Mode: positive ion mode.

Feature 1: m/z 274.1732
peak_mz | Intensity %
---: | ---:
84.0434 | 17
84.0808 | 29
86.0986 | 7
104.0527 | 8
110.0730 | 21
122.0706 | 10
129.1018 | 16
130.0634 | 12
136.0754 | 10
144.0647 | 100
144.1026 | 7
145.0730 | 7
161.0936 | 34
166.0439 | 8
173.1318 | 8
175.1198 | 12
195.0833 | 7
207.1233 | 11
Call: Small ions: 144.0647 C6H10NO3+. Formula: undetermined. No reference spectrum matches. tR 2.3 min.

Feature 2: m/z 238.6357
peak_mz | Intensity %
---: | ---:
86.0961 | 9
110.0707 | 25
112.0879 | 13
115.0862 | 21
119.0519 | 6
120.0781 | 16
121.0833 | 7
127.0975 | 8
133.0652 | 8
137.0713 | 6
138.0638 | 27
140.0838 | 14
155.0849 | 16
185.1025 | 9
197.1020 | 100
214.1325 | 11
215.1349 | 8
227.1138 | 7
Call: Formula: undetermined. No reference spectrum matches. tR 2.5 min.

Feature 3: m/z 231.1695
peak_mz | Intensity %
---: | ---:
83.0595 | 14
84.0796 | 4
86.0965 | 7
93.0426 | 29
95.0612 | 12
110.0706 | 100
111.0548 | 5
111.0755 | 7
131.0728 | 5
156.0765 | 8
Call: Best ion formula, uncertain: C11H23N2O3+. This spectrum alone may not be enough to confirm it. Much of the strong signal is not assigned to this ion. tR 2.3 min.

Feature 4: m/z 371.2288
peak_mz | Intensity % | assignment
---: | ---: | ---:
84.0448 | 17 | C4H6NO+
84.0811 | 31 | C5H10N+
86.0938 | 12 | 
110.0702 | 46 | C5H8N3+
111.0917 | 19 | C6H11N2+
129.0638 | 11 | 
129.1022 | 54 | 
130.0510 | 25 | 
136.0654 | 19 | 
141.1009 | 62 | C7H13N2O+
147.0769 | 34 | C5H11N2O3+
161.1242 | 12 | 
169.0929 | 29 | 
183.1476 | 100 | C10H19N2O+
184.1540 | 27 | 
209.1000 | 11 | 
212.1074 | 10 | C14H14NO+
300.1933 | 16 | 
Call: Best ion formula, uncertain: C17H31N4O5+. This spectrum alone may not be enough to confirm it. tR 2.4 min.

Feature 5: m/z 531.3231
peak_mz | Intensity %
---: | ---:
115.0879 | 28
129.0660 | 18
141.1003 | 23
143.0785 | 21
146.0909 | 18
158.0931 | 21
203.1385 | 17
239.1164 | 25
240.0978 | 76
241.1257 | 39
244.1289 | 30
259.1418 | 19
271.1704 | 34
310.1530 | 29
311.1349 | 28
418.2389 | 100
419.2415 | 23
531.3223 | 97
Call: Small ions: 146.0909 C5H12N3O2+. Formula: undetermined. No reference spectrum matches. tR 2.3 min.

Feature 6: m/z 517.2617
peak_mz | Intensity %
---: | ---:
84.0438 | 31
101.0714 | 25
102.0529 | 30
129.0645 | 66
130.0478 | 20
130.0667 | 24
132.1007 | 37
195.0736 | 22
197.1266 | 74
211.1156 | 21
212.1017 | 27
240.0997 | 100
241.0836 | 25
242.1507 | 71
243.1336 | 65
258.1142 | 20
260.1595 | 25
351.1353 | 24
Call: Small ions: 101.0714 C4H9N2O+, 84.0438 C4H6NO+. Possible markers: 84.0438 (glutamate or glutamine fragment). Formula: undetermined. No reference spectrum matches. tR 2.5 min.

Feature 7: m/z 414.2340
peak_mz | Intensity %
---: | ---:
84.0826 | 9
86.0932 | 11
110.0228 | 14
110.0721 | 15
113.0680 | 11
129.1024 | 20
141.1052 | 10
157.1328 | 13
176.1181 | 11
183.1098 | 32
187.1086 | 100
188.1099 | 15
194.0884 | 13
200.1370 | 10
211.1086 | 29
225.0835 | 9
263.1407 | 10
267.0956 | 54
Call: Formula: undetermined. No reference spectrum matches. tR 2.2 min.

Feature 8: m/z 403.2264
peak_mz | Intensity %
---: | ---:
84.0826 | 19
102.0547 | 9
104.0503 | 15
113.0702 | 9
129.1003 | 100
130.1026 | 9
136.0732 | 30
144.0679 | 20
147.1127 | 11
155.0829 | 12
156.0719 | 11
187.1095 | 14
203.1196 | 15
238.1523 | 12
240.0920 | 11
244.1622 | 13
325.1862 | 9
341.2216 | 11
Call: Small ions: 104.0503 C7H6N+, 102.0547 C4H8NO2+. Formula: undetermined. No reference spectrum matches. tR 2.4 min.

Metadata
Sample origin: Mus musculus
Instrument: maXis
Method: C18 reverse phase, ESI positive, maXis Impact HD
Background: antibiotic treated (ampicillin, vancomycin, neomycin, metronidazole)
Extract: methanol-water (7:3)
Material: stomach
Health: healthy
Treatment: gavage of Taurocholic acid
Dataset: Antibiotic Mice All Tissue
Accession: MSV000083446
